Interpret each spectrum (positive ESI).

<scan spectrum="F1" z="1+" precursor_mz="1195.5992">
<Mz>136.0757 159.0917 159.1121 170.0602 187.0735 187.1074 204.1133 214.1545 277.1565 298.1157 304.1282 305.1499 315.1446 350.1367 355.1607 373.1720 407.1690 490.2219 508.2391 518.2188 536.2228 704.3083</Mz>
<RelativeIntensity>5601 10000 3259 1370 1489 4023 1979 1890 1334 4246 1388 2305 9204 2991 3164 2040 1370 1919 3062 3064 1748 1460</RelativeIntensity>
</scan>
By mass alone: 159.0917 C10H11N2+, 136.0757 C8H10NO+. Observed at 4.0 min.

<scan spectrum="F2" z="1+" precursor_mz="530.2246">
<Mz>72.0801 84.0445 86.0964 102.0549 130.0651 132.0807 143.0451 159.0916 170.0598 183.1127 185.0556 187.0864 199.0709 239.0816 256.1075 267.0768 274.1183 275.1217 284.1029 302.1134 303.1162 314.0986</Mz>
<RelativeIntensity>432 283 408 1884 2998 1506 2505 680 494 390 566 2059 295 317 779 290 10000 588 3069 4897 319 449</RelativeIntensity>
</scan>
Ion formula probably C25H32N5O8+. Confidence 0.88. Observed at 4.0 min.
Peaks: 72.0801: C4H10N+; 86.0964: C5H12N+; 102.0549: C4H8NO2+; 130.0651: C9H8N+; 132.0807: C9H10N+; 143.0451: C5H7N2O3+; 159.0916: C10H11N2+; 170.0598: C11H8NO+; 185.0556: C7H9N2O4+; 187.0864: C11H11N2O+; 256.1075: C14H14N3O2+; 274.1183: C14H16N3O3+; 284.1029: C15H14N3O3+; 302.1134: C15H16N3O4+; 314.0986: C12H16N3O7+

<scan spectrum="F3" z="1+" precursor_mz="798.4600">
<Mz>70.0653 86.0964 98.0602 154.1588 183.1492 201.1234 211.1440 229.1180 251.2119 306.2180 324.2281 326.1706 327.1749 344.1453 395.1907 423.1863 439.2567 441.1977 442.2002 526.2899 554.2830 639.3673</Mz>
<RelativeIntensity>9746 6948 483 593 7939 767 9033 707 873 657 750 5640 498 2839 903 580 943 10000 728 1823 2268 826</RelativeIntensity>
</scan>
By mass alone: 154.1588 C10H20N+, 86.0964 C5H12N+, 70.0653 C4H8N+. Observed at 4.0 min.

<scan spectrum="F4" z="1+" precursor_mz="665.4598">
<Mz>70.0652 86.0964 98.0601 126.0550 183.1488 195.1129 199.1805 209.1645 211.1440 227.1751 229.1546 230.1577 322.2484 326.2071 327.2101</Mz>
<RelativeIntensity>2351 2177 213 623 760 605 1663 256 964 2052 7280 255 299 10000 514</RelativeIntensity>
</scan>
By mass alone: 126.0550 C6H8NO2+, 86.0964 C5H12N+, 70.0652 C4H8N+. Observed at 4.1 min.

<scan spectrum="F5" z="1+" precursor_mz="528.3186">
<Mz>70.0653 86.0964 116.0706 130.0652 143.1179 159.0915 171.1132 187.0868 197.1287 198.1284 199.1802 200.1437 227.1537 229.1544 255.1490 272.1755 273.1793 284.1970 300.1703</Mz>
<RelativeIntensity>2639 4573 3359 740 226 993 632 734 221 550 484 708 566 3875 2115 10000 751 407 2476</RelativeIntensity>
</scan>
Likely formula C28H41N5O5 ([M+H]+, ion C28H42N5O5+). This scan alone may not settle the call. Confidence 0.82. Observed at 4.1 min.
Peaks: 70.0653: C4H8N+; 86.0964: C5H12N+; 116.0706: C5H10NO2+; 130.0652: C9H8N+; 159.0915: C10H11N2+; 171.1132: C8H15N2O2+; 187.0868: C11H11N2O+; 198.1284: C14H16N+; 199.1802: C11H23N2O+; 200.1437: C14H18N+; 227.1537: C15H19N2+; 229.1544: C11H21N2O3+; 255.1490: C16H19N2O+; 272.1755: C16H22N3O+; 284.1970: C14H26N3O3+; 300.1703: C17H22N3O2+

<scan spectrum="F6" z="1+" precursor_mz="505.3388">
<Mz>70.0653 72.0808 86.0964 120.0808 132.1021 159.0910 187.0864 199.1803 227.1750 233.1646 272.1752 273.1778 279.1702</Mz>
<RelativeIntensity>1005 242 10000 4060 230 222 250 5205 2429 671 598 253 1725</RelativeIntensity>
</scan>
[M+H]+ of C27H44N4O5; a weak lead is CC(C)CC(N)C(=O)NC(CC(C)C)C(=O)NC(CC(C)C)C(=O)NC(Cc1ccccc1)C(=O)O or something close to it. Class: Polypeptides. Confidence 0.52. Observed at 4.1 min.
Peaks: 70.0653: C4H8N+; 86.0964: C5H12N+; 120.0808: C8H10N+; 199.1803: C11H23N2O+; 227.1750: C12H23N2O2+; 233.1646: C14H21N2O+; 272.1752: C16H22N3O+; 279.1702: C15H23N2O3+
Possible structures for C27H44N4O5 [M+H]+ (probability): CC(C)CC(N)C(=O)NC(CC(C)C)C(=O)NC(CC(C)C)C(=O)NC(Cc1ccccc1)C(=O)O, p=0.15; CCC(C)C(N)C(=O)NC(C(=O)NC(C(=O)NC(Cc1ccccc1)C(=O)O)C(C)CC)C(C)CC, p=0.06; not listed, p=0.79

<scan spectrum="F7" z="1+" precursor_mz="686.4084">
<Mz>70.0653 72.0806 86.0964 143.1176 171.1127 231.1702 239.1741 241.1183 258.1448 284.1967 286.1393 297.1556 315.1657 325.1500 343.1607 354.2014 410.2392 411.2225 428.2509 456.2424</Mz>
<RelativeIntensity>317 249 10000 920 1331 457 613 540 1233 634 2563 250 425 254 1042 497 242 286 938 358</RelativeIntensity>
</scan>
Ion formula probably C31H56N7O10+. This spectrum alone may not be enough to confirm it. Confidence 0.68. Observed at 4.1 min.
Peaks: 86.0964: C5H12N+; 143.1176: C7H15N2O+; 171.1127: C8H15N2O2+; 231.1702: C11H23N2O3+; 241.1183: C11H17N2O4+; 258.1448: C11H20N3O4+; 284.1967: C14H26N3O3+; 286.1393: C12H20N3O5+; 354.2014: C17H28N3O5+; 428.2509: C19H34N5O6+

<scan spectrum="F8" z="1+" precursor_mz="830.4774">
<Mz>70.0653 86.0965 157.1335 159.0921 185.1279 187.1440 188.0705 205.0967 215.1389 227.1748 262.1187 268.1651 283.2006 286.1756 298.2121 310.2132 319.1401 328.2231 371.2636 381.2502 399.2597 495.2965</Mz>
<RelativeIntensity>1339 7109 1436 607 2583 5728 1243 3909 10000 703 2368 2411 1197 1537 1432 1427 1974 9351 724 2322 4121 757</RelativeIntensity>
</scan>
By mass alone: 159.0921 C10H11N2+, 157.1335 C8H17N2O+, 86.0965 C5H12N+, 70.0653 C4H8N+. Observed at 4.1 min.

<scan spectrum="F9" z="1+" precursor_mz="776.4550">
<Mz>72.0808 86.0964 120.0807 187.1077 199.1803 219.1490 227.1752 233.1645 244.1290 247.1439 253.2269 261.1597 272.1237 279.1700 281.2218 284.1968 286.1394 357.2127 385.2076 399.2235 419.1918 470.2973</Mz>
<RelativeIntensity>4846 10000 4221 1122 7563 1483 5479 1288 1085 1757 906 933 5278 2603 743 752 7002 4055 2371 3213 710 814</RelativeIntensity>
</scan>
Likely formula C38H61N7O10 ([M+H]+, ion C38H62N7O10+). Confidence 0.88. Observed at 4.1 min.
Peaks: 72.0808: C4H10N+; 86.0964: C5H12N+; 120.0807: C8H10N+; 187.1077: C8H15N2O3+; 199.1803: C11H23N2O+; 219.1490: C13H19N2O+; 227.1752: C12H23N2O2+; 233.1645: C14H21N2O+; 244.1290: C10H18N3O4+; 247.1439: C14H19N2O2+; 253.2269: C15H29N2O+; 261.1597: C15H21N2O2+; 272.1237: C11H18N3O5+; 279.1700: C15H23N2O3+; 281.2218: C16H29N2O2+; 284.1968: C14H26N3O3+; 286.1394: C12H20N3O5+; 470.2973: C22H40N5O6+

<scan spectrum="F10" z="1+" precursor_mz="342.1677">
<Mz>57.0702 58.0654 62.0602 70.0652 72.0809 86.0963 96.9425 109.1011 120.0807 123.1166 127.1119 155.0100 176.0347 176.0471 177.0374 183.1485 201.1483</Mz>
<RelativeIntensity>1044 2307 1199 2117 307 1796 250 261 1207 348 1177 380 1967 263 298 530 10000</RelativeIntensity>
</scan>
Tentatively the lipid LPE 8:0 (C13H28NO7P, [M+H]+). Confidence 0.69. Observed at 4.1 min.
Peaks: 57.0702: C4H9+; 58.0654: C3H8N+; 62.0602: C2H8NO+; 70.0652: C4H8N+; 86.0963: C5H12N+; 120.0807: C8H10N+; 127.1119: C8H15O+; 201.1483: C11H21O3+ loss of C2H8NO4P

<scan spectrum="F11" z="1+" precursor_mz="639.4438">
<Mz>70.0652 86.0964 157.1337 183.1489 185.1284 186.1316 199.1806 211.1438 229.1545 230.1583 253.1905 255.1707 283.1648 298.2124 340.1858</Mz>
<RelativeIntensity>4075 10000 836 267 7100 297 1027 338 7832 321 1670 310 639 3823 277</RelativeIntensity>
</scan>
Formula candidates: C32H59N6O7+ (score 0.87, explains 90%). Top candidate: [M+H]+ of C32H58N6O7. If C32H59N6O7+: assigned ions: 298.2124 C15H28N3O3+, 283.1648 C14H23N2O4+, 253.1905 C14H25N2O2+, 229.1545 C11H21N2O3+, 199.1806 C11H23N2O+, 185.1284 C9H17N2O2+, 157.1337 C8H17N2O+, 86.0964 C5H12N+, 70.0652 C4H8N+. Observed at 4.1 min.

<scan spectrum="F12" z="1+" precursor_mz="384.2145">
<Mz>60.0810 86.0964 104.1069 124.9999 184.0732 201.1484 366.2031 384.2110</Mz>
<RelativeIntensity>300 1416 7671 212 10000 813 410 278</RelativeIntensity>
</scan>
Tentatively the lipid LPC 8:0 (C16H34NO7P, [M+H]+). Confidence 0.62. Observed at 4.1 min.
Peaks: 86.0964: C5H12N+; 104.1069: C5H14NO+; 184.0732: C5H15NO4P+; 201.1484: C11H21O3+ loss of C5H14NO4P; 366.2031: C16H33NO6P+ loss of H2O; 384.2110: C16H35NO7P+ (precursor)

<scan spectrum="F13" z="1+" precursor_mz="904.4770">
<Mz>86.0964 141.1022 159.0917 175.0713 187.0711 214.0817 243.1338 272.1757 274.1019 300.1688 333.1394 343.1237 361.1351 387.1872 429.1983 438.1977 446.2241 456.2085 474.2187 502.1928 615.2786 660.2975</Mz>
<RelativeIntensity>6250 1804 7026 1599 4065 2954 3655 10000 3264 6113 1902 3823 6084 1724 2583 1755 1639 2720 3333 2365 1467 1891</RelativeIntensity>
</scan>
By mass alone: 159.0917 C10H11N2+, 141.1022 C7H13N2O+, 86.0964 C5H12N+. Observed at 4.2 min.

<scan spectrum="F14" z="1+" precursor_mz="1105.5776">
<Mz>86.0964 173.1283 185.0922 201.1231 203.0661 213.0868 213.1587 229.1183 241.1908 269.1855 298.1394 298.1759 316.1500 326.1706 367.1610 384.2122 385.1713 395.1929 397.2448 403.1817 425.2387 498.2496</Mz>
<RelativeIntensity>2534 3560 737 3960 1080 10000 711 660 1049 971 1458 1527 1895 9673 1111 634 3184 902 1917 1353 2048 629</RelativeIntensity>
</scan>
By mass alone: 173.1283 C8H17N2O2+, 86.0964 C5H12N+. Observed at 4.2 min.

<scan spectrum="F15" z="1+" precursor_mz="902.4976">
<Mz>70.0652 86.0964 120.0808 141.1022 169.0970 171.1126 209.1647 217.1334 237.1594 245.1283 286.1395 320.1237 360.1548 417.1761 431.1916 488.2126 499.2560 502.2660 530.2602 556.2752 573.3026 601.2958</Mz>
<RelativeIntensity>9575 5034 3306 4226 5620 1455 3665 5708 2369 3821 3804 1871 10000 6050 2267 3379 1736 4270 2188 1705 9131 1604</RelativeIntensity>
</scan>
Ion formula probably C43H68N9O12+. Confidence 0.55. Observed at 4.2 min.
Peaks: 70.0652: C4H8N+; 86.0964: C5H12N+; 120.0808: C8H10N+; 141.1022: C7H13N2O+; 169.0970: C8H13N2O2+; 171.1126: C8H15N2O2+; 209.1647: C12H21N2O+; 217.1334: C13H17N2O+; 237.1594: C13H21N2O2+; 245.1283: C14H17N2O2+; 286.1395: C12H20N3O5+; 320.1237: C15H18N3O5+; 360.1548: C18H22N3O5+; 499.2560: C26H35N4O6+; 601.2958: C28H45N2O12+

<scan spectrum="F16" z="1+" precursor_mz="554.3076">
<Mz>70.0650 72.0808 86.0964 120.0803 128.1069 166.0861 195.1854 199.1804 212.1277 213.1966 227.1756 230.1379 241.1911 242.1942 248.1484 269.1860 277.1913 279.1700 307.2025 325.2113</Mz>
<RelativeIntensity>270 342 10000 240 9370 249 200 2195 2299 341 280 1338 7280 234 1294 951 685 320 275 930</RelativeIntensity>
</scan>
By mass alone: 128.1069 C7H14NO+, 86.0964 C5H12N+. Formula candidates: C27H44N3O9+ (score 0.08, explains 93%). Observed at 4.3 min.

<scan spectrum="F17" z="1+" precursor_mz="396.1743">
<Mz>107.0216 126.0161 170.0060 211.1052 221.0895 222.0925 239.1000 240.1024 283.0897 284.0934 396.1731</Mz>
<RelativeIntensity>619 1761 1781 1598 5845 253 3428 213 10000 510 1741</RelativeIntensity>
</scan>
Ion formula probably C16H27N3NaO7+. Another ion of the same compound would help confirm this. Confidence 0.71. Observed at 4.3 min.
Peaks: 107.0216: C3H4N2NaO+; 126.0161: C3H5NNaO3+; 170.0060: C4H5NNaO5+; 211.1052: C8H16N2NaO3+ loss of C8H11NO4; 221.0895: C9H14N2NaO3+ loss of C7H13NO4; 239.1000: C9H16N2NaO4+ loss of C7H11NO3; 283.0897: C10H16N2NaO6+ loss of C6H11NO; 396.1731: C16H27N3NaO7+ (precursor)

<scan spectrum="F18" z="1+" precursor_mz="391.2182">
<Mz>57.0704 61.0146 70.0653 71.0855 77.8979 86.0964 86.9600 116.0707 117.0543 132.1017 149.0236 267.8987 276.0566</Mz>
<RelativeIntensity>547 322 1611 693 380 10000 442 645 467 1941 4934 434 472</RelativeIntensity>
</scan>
Ion formula probably C16H31N4O7+. Another ion of the same compound would help confirm this. Confidence 0.66. Observed at 4.3 min.
Peaks: 57.0704: C4H9+; 70.0653: C4H8N+; 71.0855: C5H11+; 86.0964: C5H12N+; 116.0707: C5H10NO2+; 117.0543: C5H9O3+; 132.1017: C6H14NO2+; 149.0236: C8H5O3+

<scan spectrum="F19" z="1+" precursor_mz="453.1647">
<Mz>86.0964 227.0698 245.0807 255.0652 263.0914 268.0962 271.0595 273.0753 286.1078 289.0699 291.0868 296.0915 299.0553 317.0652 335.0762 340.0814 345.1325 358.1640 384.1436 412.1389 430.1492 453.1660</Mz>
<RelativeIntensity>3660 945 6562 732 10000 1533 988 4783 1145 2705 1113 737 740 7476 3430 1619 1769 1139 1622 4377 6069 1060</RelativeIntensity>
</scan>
By mass alone: 86.0964 C5H12N+. Formula candidates: C24H25N2O7+ (score 0.09, explains 87%). Observed at 4.3 min.

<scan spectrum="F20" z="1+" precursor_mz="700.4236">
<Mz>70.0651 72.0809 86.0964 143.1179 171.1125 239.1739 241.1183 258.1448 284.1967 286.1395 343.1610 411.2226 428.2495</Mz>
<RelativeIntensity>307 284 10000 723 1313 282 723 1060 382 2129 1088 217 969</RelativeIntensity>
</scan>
By mass alone: 171.1125 C8H15N2O2+, 143.1179 C7H15N2O+, 86.0964 C5H12N+. Formula candidates: C32H58N7O10+ (score 0.39, explains 94%). Observed at 4.4 min.

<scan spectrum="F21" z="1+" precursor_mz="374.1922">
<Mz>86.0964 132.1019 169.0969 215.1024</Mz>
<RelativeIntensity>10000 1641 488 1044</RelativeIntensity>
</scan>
Ion formula probably C16H28N3O7+. Confidence 0.74. Observed at 4.4 min.
Peaks: 86.0964: C5H12N+; 132.1019: C6H14NO2+; 169.0969: C8H13N2O2+; 215.1024: C9H15N2O4+ loss of C7H13NO3

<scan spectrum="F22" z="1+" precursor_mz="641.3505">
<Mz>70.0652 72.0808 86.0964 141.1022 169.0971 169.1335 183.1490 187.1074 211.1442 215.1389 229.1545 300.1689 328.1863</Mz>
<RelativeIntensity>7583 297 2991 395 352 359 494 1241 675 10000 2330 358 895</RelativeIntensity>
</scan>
By mass alone: 86.0964 C5H12N+, 70.0652 C4H8N+. Observed at 4.4 min.

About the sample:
Organism listed for the study: Mammalia
MS platform: Q Exactive
Study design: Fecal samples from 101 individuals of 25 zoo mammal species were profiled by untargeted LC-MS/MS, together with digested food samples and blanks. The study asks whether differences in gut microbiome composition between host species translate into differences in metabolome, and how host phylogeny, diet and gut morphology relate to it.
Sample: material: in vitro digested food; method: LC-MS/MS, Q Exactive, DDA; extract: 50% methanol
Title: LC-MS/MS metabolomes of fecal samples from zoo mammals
Tags: Feces
Repository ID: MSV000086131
